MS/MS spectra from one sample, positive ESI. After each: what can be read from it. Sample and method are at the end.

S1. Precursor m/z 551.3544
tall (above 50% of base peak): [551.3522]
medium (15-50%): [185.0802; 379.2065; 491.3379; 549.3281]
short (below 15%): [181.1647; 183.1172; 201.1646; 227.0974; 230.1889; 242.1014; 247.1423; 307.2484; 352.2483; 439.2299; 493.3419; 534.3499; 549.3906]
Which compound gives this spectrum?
Tentative composition C29H52NaO8+. It comes off at 9.0 min.

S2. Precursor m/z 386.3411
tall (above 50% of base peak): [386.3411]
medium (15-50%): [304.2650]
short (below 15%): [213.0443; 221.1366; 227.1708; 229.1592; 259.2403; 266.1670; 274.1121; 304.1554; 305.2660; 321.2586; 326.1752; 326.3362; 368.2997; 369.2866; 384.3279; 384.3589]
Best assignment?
Tentative composition C26H44NO+. A better scan would help confirm this. It comes off at 9.0 min.

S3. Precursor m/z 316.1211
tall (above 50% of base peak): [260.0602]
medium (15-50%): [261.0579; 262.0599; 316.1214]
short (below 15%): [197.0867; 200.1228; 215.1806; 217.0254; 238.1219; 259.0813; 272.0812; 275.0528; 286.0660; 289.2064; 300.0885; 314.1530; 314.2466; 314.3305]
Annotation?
Tentative composition C17H19ClN3O+. A better scan would help confirm this. It comes off at 9.0 min.

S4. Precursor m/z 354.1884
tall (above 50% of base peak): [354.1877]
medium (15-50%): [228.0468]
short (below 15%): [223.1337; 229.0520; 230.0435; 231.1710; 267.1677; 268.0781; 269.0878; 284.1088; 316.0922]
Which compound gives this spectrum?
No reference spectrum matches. Tentative formulas, best first: C22H28NOS+ 0.46. It comes off at 9.1 min.

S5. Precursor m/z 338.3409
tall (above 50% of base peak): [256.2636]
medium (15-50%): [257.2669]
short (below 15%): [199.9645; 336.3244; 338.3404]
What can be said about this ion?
[M+H]+ of C22H43NO; probably N-cyclohexylhexadecanamide, CCCCCCCCCCCCCCCC(=O)NC1CCCCC1 or a near isomer. Likely class: Fatty Acyls. (p = 0.74). It comes off at 9.1 min.
Peaks: 338.3404 = precursor; 256.2636 = C16H34NO+ loss of C6H10
Possible structures for C22H43NO [M+H]+ (probability): N-cyclohexylhexadecanamide, CCCCCCCCCCCCCCCC(=O)NC1CCCCC1 0.74; none of these 0.26

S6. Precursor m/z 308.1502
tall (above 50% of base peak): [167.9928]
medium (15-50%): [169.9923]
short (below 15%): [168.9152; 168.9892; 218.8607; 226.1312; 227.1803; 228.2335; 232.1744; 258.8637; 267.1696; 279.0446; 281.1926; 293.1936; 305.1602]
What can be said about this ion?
Tentative composition C17H26NS2+. A better scan would help confirm this. (p = 0.70). It comes off at 9.1 min.
Peaks: 227.1803 = C17H23+ loss of H3NS2; 167.9928 = C7H6NS2+
Possible structures for C17H25NS2 [M+H]+ (probability): 2-decylsulfanyl-1,3-benzothiazole, CCCCCCCCCCSc1nc2ccccc2s1 0.24; none of these 0.76

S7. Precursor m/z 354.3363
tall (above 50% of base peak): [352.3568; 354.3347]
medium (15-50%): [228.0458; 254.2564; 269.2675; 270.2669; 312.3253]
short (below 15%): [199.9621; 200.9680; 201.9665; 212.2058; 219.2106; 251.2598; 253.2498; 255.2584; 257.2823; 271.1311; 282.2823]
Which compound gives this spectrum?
Tentative composition C22H44NO2+. It comes off at 9.2 min.

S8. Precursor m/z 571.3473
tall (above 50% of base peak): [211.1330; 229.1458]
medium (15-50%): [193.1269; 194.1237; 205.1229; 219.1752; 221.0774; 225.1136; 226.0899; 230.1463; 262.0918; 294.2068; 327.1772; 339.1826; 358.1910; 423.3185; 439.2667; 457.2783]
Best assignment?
Tentative composition C30H51O10+. A better scan would help confirm this. It comes off at 9.2 min.

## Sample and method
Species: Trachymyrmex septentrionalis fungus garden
Instrument: maXis
Run details: method: C18 reversed phase, ESI, maXis Q-TOF; material: fungus garden; extract: dichloromethane/methanol
Data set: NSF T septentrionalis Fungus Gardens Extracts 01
